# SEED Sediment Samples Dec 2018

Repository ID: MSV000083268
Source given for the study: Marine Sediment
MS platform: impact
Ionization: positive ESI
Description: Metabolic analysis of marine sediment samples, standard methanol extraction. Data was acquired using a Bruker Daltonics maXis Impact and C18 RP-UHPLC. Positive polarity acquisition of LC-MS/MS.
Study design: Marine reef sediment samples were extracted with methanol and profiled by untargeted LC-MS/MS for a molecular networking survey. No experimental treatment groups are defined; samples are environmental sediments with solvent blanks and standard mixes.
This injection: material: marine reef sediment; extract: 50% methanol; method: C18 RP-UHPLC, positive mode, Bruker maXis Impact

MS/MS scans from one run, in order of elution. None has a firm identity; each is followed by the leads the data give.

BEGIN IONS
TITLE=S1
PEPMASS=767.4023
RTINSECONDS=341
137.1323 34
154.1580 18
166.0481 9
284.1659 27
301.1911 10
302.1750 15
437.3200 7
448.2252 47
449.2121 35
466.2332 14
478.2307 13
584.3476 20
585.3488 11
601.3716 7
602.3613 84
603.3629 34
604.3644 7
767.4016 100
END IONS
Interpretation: C44H55N4O8+; most likely C44H54N4O8 as [M+H]+. No structure assigned. Estimated probability 0.80.
Annotated peaks: 137.1323 C10H17+; 154.1580 C10H20N+; 166.0481 C6H6N4O2+•; 301.1911 C18H25N2O2+; 302.1750 C18H24NO3+; 449.2121 C31H29O3+; 466.2332 C26H32N3O5+; 478.2307 C24H34N2O8+•; 584.3476 C36H46N3O4+; 585.3488 C40H45N2O2+; 602.3613 C41H48NO3+; 767.4016 precursor

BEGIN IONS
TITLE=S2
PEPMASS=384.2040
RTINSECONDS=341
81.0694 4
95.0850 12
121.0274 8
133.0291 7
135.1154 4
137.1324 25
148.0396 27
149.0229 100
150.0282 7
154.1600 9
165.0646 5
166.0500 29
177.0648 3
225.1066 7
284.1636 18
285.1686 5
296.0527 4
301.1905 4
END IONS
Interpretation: Fragments with one fitting formula: 137.1324 C10H17+, 95.0850 C7H11+. No confident formula. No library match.

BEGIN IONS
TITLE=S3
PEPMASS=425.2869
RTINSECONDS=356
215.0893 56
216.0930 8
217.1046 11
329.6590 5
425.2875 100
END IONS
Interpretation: C22H42NaO6+; most likely C22H42O6 as [M+Na]+. No structure assigned. Estimated probability 0.74.
Annotated peaks: 215.0893 C8H16NaO5+; 217.1046 C8H18NaO5+; 425.2875 precursor

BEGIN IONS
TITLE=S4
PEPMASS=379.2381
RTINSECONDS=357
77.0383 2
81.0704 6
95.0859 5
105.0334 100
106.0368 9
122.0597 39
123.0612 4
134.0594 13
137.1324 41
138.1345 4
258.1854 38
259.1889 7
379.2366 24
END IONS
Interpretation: Tentatively N-[(5-benzamido-1,3,3-trimethylcyclohexyl)methyl]benzamide, CC1(C)CC(NC(=O)c2ccccc2)CC(C)(CNC(=O)c2ccccc2)C1 (C24H30N2O2, [M+H]+). Estimated probability 0.64.
Annotated peaks: 81.0704 C6H9+; 95.0859 C7H11+; 105.0334 C7H5O+; 122.0597 C7H8NO+; 134.0594 C8H8NO+; 137.1324 C10H17+; 258.1854 C17H24NO+; 379.2366 precursor
Structure candidates for C24H30N2O2 [M+H]+, most likely first: 0.64 N-[(5-benzamido-1,3,3-trimethylcyclohexyl)methyl]benzamide, CC1(C)CC(NC(=O)c2ccccc2)CC(C)(CNC(=O)c2ccccc2)C1; 0.04 N-[4-(2-benzamidopropan-2-yl)-1-methylcyclohexyl]benzamide, CC1(NC(=O)c2ccccc2)CCC(C(C)(C)NC(=O)c2ccccc2)CC1; 0.32 other

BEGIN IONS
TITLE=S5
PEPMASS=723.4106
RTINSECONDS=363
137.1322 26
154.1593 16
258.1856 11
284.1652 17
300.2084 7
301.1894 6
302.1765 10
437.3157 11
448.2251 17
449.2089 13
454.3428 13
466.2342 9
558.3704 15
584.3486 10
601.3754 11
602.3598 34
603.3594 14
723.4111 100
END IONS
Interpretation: C43H55N4O6+; most likely C43H54N4O6 as [M+H]+. No structure assigned. Estimated probability 0.75.
Annotated peaks: 137.1322 C10H17+; 154.1593 C10H20N+; 258.1856 C17H24NO+; 284.1652 C18H22NO2+; 300.2084 C20H28O2+•; 302.1765 C21H22N2+•; 437.3157 C28H41N2O2+; 454.3428 C28H44N3O2+; 584.3486 C36H46N3O4+; 603.3594 C40H47N2O3+; 723.4111 precursor

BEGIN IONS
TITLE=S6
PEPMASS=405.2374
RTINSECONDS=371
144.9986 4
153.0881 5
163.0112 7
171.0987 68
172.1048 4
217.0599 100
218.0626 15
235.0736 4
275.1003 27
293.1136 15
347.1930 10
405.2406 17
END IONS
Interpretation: C18H39NaO6P+; most likely C18H39O6P as [M+Na]+. No structure assigned. Estimated probability 0.78.
Annotated peaks: 153.0881 C7H14NaO2+; 171.0987 C7H16NaO3+; 217.0599 C7H15NaO4P+; 405.2406 precursor

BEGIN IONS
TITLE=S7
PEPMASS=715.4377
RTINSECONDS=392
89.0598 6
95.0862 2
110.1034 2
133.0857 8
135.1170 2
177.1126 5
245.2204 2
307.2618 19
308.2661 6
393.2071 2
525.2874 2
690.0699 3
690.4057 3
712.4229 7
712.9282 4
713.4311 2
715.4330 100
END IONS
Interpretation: Fragments with one fitting formula: 135.1170 C10H15+, 133.0857 C6H13O3+, 89.0598 C4H9O2+. No confident formula. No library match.

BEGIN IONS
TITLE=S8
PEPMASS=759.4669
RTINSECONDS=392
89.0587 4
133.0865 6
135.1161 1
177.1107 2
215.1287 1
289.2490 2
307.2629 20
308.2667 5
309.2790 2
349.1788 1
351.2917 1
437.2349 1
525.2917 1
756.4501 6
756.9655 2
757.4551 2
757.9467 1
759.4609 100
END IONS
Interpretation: Fragments with one fitting formula: 135.1161 C10H15+. No confident formula. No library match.

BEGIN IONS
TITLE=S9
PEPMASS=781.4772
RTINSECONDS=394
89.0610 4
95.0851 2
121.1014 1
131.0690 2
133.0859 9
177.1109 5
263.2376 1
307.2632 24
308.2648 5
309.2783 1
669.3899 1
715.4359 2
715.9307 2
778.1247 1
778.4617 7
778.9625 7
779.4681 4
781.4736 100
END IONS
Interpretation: Ion formula probably C42H69O13+. This scan alone may not settle the call. Estimated probability 0.71.
Annotated peaks: 95.0851 C7H11+; 133.0859 C6H13O3+; 177.1109 C8H17O4+; 307.2632 C20H35O2+
Structure candidates for C42H68O13 [M+H]+, most likely first: 0.30 Saikosaponin A, CC1OC(OC2CCC3(C)C(CCC4(C)C3C=CC35OCC6(CCC(C)(C)CC63)C(O)CC45C)C2(C)CO)C(O)C(OC2OC(CO)C(O)C(O)C2O)C1O; 0.70 other

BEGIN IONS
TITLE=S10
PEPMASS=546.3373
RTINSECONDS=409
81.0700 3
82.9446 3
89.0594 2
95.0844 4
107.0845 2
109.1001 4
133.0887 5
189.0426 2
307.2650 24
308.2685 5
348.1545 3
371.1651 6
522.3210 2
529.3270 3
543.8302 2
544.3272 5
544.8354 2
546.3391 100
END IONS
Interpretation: Fragments with one fitting formula: 89.0594 C4H9O2+, 81.0700 C6H9+. No confident formula. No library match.

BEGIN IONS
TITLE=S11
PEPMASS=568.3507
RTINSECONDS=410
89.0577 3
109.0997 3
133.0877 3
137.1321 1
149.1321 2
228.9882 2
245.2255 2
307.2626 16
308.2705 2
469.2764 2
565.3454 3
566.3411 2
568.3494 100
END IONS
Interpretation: Fragments with one fitting formula: 149.1321 C11H17+, 137.1321 C10H17+. No confident formula. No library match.

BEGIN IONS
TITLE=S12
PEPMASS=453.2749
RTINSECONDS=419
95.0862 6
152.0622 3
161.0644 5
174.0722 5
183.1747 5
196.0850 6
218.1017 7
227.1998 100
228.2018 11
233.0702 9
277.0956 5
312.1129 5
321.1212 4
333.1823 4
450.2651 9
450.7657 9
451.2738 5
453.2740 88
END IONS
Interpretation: Tentatively Repaglinide, CCOc1cc(CC(=O)NC(CC(C)C)c2ccccc2N2CCCCC2)ccc1C(=O)O (C27H36N2O4, [M+H]+). This scan alone may not settle the call. Estimated probability 0.56.
Annotated peaks: 95.0862 C7H11+; 183.1747 C12H23O+; 227.1998 C14H27O2+; 233.0702 C15H9N2O+; 453.2740 precursor
Structure candidates for C27H36N2O4 [M+H]+, most likely first: 0.56 Repaglinide, CCOc1cc(CC(=O)NC(CC(C)C)c2ccccc2N2CCCCC2)ccc1C(=O)O; 0.44 other

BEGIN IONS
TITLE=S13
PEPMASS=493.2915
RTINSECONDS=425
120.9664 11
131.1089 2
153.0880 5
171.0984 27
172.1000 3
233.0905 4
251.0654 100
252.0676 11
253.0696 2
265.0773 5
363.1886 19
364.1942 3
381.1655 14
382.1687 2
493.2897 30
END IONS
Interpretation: C22H47NaO8P+; most likely C22H47O8P as [M+Na]+. No structure assigned. Estimated probability 0.82.
Annotated peaks: 153.0880 C7H14NaO2+; 171.0984 C7H16NaO3+; 251.0654 C7H17NaO6P+; 381.1655 C14H31NaO8P+; 493.2897 precursor

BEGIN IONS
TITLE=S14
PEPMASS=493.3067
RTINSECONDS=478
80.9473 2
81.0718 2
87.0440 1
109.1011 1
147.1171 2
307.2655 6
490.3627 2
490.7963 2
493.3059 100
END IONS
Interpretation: Ion formula probably C30H41N2O4+. This scan alone may not settle the call.

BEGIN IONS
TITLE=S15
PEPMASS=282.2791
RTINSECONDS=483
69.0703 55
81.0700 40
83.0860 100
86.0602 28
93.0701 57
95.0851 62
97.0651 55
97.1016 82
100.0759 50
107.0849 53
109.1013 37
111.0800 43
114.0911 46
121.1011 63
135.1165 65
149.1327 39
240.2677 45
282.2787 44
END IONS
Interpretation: Tentatively the lipid FA 18:1 amide (C18H35NO, [M+H]+). Estimated probability 0.51.
Annotated peaks: 69.0703 C5H9+; 81.0700 C6H9+; 83.0860 C6H11+; 86.0602 C4H8NO+; 93.0701 C7H9+; 95.0851 C7H11+; 97.0651 C6H9O+; 97.1016 C7H13+; 100.0759 C5H10NO+; 107.0849 C8H11+; 109.1013 C8H13+; 111.0800 C7H11O+; 114.0911 C6H12NO+; 121.1011 C9H13+; 135.1165 C10H15+; 149.1327 C11H17+; 240.2677 C16H34N+ (loss of C2H2O); 282.2787 precursor

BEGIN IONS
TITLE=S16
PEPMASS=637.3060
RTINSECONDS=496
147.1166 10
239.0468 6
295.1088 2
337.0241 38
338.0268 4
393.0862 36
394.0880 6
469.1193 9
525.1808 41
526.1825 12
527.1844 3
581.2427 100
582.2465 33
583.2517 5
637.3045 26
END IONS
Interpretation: Ion formula probably C33H51O8P2+. Estimated probability 0.58.
Annotated peaks: 147.1166 C11H15+; 239.0468 C11H12O4P+; 337.0241 C11H15O8P2+; 393.0862 C15H23O8P2+; 525.1808 C25H35O8P2+; 581.2427 C29H43O8P2+ (loss of C4H8); 637.3045 precursor
Structure candidates for C33H50O8P2 [M+H]+, most likely first: 0.47 CC(C)(C)c1ccc(OP2(=O)OCC3(CO2)COP(=O)(Oc2ccc(C(C)(C)C)cc2C(C)(C)C)OC3)c(C(C)(C)C)c1; 0.53 other

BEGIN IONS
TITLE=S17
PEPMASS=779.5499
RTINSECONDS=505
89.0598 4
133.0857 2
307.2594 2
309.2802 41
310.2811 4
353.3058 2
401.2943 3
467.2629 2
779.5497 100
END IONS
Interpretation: Fragments with one fitting formula: 133.0857 C6H13O3+, 89.0598 C4H9O2+. No confident formula. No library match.

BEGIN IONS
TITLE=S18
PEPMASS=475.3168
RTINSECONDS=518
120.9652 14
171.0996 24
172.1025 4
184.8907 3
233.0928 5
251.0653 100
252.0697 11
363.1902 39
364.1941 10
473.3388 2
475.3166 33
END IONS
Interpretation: C23H49NaO6P+; most likely C23H49O6P as [M+Na]+. No structure assigned. Estimated probability 0.79.
Annotated peaks: 171.0996 C7H16NaO3+; 251.0653 C7H17NaO6P+; 363.1902 C15H33NaO6P+; 475.3166 precursor

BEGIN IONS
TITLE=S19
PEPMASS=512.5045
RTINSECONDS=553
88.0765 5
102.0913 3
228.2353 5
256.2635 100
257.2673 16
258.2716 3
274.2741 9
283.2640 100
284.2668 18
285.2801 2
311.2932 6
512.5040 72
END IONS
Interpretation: The ion is C32H66NO3+.

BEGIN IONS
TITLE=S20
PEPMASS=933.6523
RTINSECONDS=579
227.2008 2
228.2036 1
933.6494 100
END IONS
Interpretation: Ion formula probably C48H94NaO15+. Estimated probability 0.60.
Annotated peaks: 227.2008 C14H27O2+; 933.6494 precursor
Structure candidates for C48H94O15 [M+Na]+, most likely first: 0.46 CCCCCCCCCCCC(=O)OCCOCCOCCOCCOCCOCCOCCOCCOCCOCCOCCOCCOC(=O)CCCCCCCCCCC; 0.54 other

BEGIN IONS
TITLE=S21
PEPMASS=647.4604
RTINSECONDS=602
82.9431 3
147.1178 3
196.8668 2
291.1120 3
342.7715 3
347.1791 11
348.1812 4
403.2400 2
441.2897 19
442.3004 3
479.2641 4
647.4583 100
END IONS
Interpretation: Tentatively Irgafos 168, CC(C)(C)c1ccc(OP(Oc2ccc(C(C)(C)C)cc2C(C)(C)C)Oc2ccc(C(C)(C)C)cc2C(C)(C)C)c(C(C)(C)C)c1 (C42H63O3P, [M+H]+). This scan alone may not settle the call. Estimated probability 0.64.
Annotated peaks: 347.1791 C27H23+; 403.2400 C24H36O3P+; 647.4583 precursor
Structure candidates for C42H63O3P [M+H]+, most likely first: 0.64 Irgafos 168, CC(C)(C)c1ccc(OP(Oc2ccc(C(C)(C)C)cc2C(C)(C)C)Oc2ccc(C(C)(C)C)cc2C(C)(C)C)c(C(C)(C)C)c1; 0.04 tris(2,6-ditert-butylphenyl) phosphite, CC(C)(C)c1cccc(C(C)(C)C)c1OP(Oc1c(C(C)(C)C)cccc1C(C)(C)C)Oc1c(C(C)(C)C)cccc1C(C)(C)C; 0.03 tris(2,3-ditert-butylphenyl) phosphite, CC(C)(C)c1cccc(OP(Oc2cccc(C(C)(C)C)c2C(C)(C)C)Oc2cccc(C(C)(C)C)c2C(C)(C)C)c1C(C)(C)C; 0.29 other

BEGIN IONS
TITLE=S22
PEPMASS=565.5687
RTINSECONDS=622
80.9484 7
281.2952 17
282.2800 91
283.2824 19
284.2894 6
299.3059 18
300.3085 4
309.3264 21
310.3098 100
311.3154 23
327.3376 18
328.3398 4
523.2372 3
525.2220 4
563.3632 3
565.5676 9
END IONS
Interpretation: Likely N-[2-(hexadecanoylamino)ethyl]octadecanamide, CCCCCCCCCCCCCCCCCC(=O)NCCNC(=O)CCCCCCCCCCCCCCC or a close isomer (C36H72N2O2, [M+H]+). Estimated probability 0.73.
Annotated peaks: 281.2952 C18H37N2+; 299.3059 C18H39N2O+; 309.3264 C20H41N2+; 310.3098 C20H40NO+; 327.3376 C20H43N2O+; 565.5676 precursor
Structure candidates for C36H72N2O2 [M+H]+, most likely first: 0.73 N-[2-(hexadecanoylamino)ethyl]octadecanamide, CCCCCCCCCCCCCCCCCC(=O)NCCNC(=O)CCCCCCCCCCCCCCC; 0.27 other

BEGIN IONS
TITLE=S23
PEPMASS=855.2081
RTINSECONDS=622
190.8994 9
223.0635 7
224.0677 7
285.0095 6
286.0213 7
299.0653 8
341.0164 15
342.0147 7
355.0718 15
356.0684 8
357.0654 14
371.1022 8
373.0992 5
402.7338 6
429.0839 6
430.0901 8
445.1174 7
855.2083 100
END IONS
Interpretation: Likely siloxane background ion. Estimated probability 0.95.

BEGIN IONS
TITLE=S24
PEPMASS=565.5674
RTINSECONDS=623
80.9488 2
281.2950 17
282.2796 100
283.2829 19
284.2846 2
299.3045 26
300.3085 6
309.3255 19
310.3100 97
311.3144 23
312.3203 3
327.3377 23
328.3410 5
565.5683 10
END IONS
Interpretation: Likely N-[2-(hexadecanoylamino)ethyl]octadecanamide, CCCCCCCCCCCCCCCCCC(=O)NCCNC(=O)CCCCCCCCCCCCCCC or a close isomer (C36H72N2O2, [M+H]+). Estimated probability 0.73.
Annotated peaks: 281.2950 C18H37N2+; 282.2796 C18H36NO+; 299.3045 C18H39N2O+; 309.3255 C20H41N2+; 310.3100 C20H40NO+; 327.3377 C20H43N2O+; 565.5683 precursor
Structure candidates for C36H72N2O2 [M+H]+, most likely first: 0.73 N-[2-(hexadecanoylamino)ethyl]octadecanamide, CCCCCCCCCCCCCCCCCC(=O)NCCNC(=O)CCCCCCCCCCCCCCC; 0.27 other

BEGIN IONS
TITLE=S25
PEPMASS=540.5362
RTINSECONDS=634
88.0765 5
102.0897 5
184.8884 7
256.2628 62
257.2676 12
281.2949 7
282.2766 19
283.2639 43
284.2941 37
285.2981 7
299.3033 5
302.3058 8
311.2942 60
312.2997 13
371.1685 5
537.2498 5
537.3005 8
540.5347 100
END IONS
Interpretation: The ion is C34H70NO3+. This scan alone may not settle the call. Estimated probability 0.92.
Annotated peaks: 88.0765 C4H10NO+; 256.2628 C16H34NO+; 284.2941 C18H38NO+; 302.3058 C18H40NO2+; 311.2942 C20H39O2+; 540.5347 precursor
